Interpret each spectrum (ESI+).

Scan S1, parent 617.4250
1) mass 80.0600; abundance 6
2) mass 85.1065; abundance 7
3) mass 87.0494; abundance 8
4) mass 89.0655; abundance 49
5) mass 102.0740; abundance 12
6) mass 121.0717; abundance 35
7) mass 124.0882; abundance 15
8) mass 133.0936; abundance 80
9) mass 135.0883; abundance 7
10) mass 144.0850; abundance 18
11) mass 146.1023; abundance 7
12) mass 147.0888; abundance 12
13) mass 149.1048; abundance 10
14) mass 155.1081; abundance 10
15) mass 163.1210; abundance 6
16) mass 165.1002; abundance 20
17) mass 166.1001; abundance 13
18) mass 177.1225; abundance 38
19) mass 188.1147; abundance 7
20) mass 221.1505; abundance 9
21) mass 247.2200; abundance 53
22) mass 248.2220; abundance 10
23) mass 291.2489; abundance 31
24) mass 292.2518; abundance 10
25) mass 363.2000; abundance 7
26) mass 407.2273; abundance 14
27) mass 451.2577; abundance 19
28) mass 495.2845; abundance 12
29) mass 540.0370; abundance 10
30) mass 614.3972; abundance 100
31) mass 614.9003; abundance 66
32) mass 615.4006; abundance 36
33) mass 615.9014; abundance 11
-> Tentative composition C33H61O10+. This ion alone may not settle the call. RT 420 s.

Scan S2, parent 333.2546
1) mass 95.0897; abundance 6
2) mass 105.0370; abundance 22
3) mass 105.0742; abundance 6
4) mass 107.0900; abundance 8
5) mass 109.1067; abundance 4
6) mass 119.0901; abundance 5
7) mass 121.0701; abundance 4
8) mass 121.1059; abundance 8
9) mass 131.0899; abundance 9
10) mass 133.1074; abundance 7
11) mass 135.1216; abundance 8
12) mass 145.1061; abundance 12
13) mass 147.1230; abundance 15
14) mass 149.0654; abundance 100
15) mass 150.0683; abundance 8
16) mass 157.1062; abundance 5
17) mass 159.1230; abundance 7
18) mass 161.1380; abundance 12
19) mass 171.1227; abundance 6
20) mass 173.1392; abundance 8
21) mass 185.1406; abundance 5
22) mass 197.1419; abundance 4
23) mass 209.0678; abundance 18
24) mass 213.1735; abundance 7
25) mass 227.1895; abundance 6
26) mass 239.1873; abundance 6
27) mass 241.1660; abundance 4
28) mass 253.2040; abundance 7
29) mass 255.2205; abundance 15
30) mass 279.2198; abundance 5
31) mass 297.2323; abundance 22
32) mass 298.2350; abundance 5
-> Precursor loses 2 H2O to 297.2323. No formula scored well. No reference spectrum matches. RT 274 s.

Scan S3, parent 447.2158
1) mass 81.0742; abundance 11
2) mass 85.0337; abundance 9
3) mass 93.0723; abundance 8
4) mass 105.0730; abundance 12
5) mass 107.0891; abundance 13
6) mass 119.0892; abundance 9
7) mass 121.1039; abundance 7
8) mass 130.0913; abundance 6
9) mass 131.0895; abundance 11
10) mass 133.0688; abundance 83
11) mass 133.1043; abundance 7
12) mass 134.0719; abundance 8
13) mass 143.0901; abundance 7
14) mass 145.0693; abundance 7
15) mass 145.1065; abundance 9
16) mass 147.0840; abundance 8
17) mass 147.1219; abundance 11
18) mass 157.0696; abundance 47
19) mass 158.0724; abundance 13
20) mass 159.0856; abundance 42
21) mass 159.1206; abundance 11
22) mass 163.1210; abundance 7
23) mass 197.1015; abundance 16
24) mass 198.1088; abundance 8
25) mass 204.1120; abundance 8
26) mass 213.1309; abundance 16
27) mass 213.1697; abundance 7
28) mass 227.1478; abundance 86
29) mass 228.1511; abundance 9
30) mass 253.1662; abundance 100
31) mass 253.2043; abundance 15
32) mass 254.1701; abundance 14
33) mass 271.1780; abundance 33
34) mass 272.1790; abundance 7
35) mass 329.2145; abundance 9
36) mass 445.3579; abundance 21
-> No formula scored well. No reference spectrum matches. RT 218 s.

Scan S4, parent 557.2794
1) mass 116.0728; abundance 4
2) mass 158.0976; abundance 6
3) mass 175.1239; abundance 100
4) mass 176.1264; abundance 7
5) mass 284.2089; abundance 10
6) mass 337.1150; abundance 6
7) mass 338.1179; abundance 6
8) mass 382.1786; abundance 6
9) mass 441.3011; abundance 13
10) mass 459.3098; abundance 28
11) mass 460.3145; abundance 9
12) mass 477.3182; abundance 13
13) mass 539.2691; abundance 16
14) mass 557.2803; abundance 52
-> Tentative composition C29H41N4O5S+. Estimated probability 0.65. RT 177 s.
Peak assignments: 557.2803 precursor | 539.2691 C29H39N4O4S+ loss of H2O | 338.1179 C15H20N3O4S+ | 175.1239 C11H15N2+ | 158.0976 C11H12N+

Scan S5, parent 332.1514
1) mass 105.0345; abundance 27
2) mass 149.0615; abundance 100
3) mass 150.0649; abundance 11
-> Tentative composition C18H22NO5+. This ion alone may not settle the call. Some main peaks are unassigned, so the spectrum may be mixed. RT 75 s.

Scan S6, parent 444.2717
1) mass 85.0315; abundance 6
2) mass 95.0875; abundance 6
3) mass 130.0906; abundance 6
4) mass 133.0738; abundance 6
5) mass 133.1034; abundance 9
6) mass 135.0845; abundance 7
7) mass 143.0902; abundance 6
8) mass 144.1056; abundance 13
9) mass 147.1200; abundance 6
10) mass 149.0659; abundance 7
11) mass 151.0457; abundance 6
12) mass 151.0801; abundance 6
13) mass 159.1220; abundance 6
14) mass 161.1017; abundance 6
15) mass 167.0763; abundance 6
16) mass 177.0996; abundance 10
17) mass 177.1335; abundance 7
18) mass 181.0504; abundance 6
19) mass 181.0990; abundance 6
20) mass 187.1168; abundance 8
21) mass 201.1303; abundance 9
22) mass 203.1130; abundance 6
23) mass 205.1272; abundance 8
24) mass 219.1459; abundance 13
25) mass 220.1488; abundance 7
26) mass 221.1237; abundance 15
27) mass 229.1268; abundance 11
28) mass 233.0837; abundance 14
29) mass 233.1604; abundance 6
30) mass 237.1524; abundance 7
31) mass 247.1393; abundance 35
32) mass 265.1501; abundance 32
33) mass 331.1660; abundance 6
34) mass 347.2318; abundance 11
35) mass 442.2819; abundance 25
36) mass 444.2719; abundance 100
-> No formula scored well. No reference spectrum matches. RT 171 s.

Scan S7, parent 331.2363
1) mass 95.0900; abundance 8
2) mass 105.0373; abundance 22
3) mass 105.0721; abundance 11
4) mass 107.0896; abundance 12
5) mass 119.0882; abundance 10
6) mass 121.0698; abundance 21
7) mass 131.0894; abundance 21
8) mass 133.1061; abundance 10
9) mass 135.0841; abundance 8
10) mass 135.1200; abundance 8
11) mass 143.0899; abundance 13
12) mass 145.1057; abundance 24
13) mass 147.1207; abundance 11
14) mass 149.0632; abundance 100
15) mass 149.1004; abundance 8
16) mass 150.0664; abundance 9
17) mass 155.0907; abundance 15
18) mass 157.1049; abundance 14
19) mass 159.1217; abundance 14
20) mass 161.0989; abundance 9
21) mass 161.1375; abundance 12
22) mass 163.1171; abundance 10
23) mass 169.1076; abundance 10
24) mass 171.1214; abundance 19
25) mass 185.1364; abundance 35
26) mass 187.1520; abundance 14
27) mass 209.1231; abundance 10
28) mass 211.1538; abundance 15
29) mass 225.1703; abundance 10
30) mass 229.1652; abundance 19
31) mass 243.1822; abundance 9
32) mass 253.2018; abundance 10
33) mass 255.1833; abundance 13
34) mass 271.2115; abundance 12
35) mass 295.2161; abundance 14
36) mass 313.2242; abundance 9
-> Precursor loses 2 H2O to 295.2161. No formula scored well. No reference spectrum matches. RT 263 s.

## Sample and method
Organism: Homo sapiens
Acquired on: maXis
Study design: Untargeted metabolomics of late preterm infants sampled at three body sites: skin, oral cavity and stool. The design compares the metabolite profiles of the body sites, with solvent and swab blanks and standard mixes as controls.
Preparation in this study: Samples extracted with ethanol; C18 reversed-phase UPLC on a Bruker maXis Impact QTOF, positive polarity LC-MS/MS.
Method: C18 RP-UPLC maXis Impact positive mode
Clinical group: healthy late preterm infant
Material: feces
Accession: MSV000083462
